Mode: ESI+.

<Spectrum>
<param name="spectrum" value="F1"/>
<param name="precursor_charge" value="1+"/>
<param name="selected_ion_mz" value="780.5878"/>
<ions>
  <Peak m_z="91.0540" ab="510" label="C7H7+"/>
  <Peak m_z="93.0697" ab="601" label="C7H9+"/>
  <Peak m_z="95.0854" ab="590" label="C7H11+"/>
  <Peak m_z="105.0697" ab="413" label="C8H9+"/>
  <Peak m_z="107.0855" ab="408" label="C8H11+"/>
  <Peak m_z="109.1012" ab="282" label="C8H13+"/>
  <Peak m_z="117.0698" ab="178" label="C9H9+"/>
  <Peak m_z="119.0857" ab="441" label="C9H11+"/>
  <Peak m_z="121.1013" ab="429" label="C9H13+"/>
  <Peak m_z="131.0856" ab="322" label="C10H11+"/>
  <Peak m_z="133.1013" ab="316" label="C10H13+"/>
  <Peak m_z="135.1170" ab="227" label="C10H15+"/>
  <Peak m_z="145.1012" ab="224" label="C11H13+"/>
  <Peak m_z="146.9819" ab="999"/>
  <Peak m_z="147.1170" ab="186" label="C11H15+"/>
  <Peak m_z="184.0735" ab="670" label="C5H15NO4P+"/>
  <Peak m_z="294.3154" ab="493" label="C20H40N+"/>
  <Peak m_z="295.3192" ab="539"/>
  <Peak m_z="296.3218" ab="204"/>
  <Peak m_z="356.2954" ab="160" label="C24H38NO+"/>
  <Peak m_z="363.2900" ab="339" label="C23H39O3+"/>
  <Peak m_z="387.2895" ab="464" label="C25H39O3+"/>
  <Peak m_z="388.2928" ab="830"/>
  <Peak m_z="389.2965" ab="573"/>
  <Peak m_z="391.3211" ab="453" label="C25H43O3+"/>
  <Peak m_z="392.2923" ab="197" label="C20H43NO4P+"/>
  <Peak m_z="393.2961" ab="238"/>
  <Peak m_z="394.2982" ab="160"/>
</ions>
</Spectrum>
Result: Best ion formula, uncertain: C45H83NO7P+. Class: Glycerophospholipids. A better scan would help confirm this. Elutes at 3568 s.

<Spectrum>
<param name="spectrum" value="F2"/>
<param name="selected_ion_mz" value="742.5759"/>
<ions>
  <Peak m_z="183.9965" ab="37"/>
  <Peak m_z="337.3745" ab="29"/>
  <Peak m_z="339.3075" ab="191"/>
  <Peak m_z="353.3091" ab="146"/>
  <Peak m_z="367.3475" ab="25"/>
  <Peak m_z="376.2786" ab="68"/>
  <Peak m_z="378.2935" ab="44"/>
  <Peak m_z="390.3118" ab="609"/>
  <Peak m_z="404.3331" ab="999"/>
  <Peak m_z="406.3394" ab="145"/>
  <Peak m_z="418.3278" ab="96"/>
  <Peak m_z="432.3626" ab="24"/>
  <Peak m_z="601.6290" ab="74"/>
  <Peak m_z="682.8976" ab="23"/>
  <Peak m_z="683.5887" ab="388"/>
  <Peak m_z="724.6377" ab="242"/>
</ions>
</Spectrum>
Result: Best ion formula, uncertain: C42H81NO7P+. A better scan would help confirm this. Elutes at 3577 s.

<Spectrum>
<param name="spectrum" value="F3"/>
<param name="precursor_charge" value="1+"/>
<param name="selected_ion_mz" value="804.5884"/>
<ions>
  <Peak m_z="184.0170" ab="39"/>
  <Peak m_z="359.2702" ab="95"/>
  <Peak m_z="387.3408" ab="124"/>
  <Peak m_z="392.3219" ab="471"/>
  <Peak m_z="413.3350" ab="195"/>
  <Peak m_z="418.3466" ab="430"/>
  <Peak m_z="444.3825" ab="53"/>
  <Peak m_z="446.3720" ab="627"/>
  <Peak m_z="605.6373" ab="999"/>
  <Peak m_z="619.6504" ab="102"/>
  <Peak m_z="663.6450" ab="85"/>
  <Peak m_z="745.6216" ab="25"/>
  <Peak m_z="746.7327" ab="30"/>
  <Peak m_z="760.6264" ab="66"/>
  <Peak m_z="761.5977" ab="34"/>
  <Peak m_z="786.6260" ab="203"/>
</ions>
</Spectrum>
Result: Composition C47H83NO7P+; not identified further. A better scan would help confirm this. Elutes at 3579 s.

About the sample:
Organism: Homo sapiens
Instrument: LTQ Orbitrap Velos
Preparation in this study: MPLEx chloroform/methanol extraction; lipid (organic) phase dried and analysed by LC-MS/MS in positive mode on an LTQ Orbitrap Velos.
This injection: method: lipidomics, positive mode; time: 7 hours; treatment: mock infection; material: Calu-3 2B4 cells
Data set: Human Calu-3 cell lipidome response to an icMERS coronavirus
